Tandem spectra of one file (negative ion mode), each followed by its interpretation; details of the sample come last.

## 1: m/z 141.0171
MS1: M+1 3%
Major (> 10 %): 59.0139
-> Tentative composition C4H6NaO4-. Another ion of the same compound would help confirm this. Estimated probability 0.85. Retention 5.3 min. CE 77.

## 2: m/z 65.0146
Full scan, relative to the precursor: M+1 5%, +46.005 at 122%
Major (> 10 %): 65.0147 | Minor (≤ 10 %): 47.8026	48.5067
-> Tentative composition C3HN2-. This scan alone may not settle the call. Retention 5.3 min. CE 77.

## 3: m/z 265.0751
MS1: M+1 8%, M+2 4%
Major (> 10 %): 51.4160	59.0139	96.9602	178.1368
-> Assigned ions: 96.9602 HO4S-, 59.0139 C2H3O2-. Tentative composition C10H17O6S-. Estimated probability 0.67. Retention 5.3 min. CE 77.

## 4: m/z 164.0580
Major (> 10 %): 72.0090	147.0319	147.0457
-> The ion is C6H6N5O-. This scan alone may not settle the call. The spectrum may be mixed. Retention 5.3 min. CE 77.

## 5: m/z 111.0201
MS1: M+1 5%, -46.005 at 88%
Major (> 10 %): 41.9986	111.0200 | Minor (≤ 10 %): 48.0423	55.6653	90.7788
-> The ion is C4H3N2O2-. This scan alone may not settle the call. Estimated probability 0.98. Retention 5.3 min. CE 77.

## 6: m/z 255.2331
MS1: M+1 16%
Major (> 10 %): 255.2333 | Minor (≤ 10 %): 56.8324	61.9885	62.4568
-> The ion is C16H31O2-. This scan alone may not settle the call. Retention 5.3 min. CE 77.

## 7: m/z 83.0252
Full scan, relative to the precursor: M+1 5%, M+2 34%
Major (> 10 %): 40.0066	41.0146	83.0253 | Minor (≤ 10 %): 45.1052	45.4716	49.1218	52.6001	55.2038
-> C3H3N2O-; most likely C3H4N2O as [M-H]-. No structure assigned. Estimated probability 0.98. Retention 5.3 min. CE 77.
Candidates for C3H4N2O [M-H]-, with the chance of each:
45% N-cyanoacetamide, CC(=O)NC#N
55% other

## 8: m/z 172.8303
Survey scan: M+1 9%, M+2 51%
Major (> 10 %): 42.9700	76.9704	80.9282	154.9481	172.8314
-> Reads as inorganic or metal-containing ion. Estimated probability 0.65. Retention 5.3 min. CE 77.

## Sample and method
Source: Escherichia coli
Mass spectrometer: Thermo Orbitrap Exploris 240
This injection: time: 0 h; dose: 4x MIC; strain: clinical isolate; material: bacterial cell pellet
Project: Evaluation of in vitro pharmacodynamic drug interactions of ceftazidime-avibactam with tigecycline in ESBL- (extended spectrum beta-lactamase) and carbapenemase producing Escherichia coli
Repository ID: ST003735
